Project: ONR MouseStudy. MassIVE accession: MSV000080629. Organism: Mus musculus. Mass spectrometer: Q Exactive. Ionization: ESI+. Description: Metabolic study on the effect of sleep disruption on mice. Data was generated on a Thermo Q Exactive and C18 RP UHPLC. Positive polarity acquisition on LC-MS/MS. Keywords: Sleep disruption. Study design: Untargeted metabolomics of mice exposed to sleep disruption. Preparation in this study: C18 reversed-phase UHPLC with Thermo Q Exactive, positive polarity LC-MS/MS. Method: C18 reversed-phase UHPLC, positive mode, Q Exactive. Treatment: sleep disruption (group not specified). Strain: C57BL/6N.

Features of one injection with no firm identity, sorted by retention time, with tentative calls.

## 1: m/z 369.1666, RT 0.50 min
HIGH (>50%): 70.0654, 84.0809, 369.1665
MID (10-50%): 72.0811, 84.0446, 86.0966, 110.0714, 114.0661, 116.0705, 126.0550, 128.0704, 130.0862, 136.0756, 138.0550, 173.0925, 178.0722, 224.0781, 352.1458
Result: By mass alone: 126.0550 C6H8NO2+, 116.0705 C5H10NO2+, 86.0966 C5H12N+, 84.0809 C5H10N+, 84.0446 C4H6NO+, 72.0811 C4H10N+, 70.0654 C4H8N+. Often a marker: 86.0966 (leucine or isoleucine immonium), 84.0809 (lysine or pipecolate immonium), 84.0446 (glutamate or glutamine fragment); isomers are possible. No confident formula. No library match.

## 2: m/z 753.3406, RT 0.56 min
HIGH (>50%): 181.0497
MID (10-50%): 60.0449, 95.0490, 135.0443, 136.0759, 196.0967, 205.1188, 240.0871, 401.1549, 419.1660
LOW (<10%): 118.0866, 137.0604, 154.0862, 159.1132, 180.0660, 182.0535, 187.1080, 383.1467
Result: By mass alone: 137.0604 C8H9O2+, 136.0759 C8H10NO+, 118.0866 C5H12NO2+, 60.0449 C2H6NO+. No confident formula. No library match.

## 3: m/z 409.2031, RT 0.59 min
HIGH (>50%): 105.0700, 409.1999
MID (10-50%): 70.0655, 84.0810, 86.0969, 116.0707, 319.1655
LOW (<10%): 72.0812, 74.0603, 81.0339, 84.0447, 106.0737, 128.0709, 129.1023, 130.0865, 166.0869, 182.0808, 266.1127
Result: By mass alone: 166.0869 C9H12NO2+, 130.0865 C6H12NO2+, 128.0709 C6H10NO2+, 116.0707 C5H10NO2+, 105.0700 C8H9+, 86.0969 C5H12N+, 84.0810 C5H10N+, 72.0812 C4H10N+, 70.0655 C4H8N+. Often a marker: 86.0969 (leucine or isoleucine immonium), 84.0810 (lysine or pipecolate immonium), 70.0655 (proline immonium); isomers are possible. No confident formula. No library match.
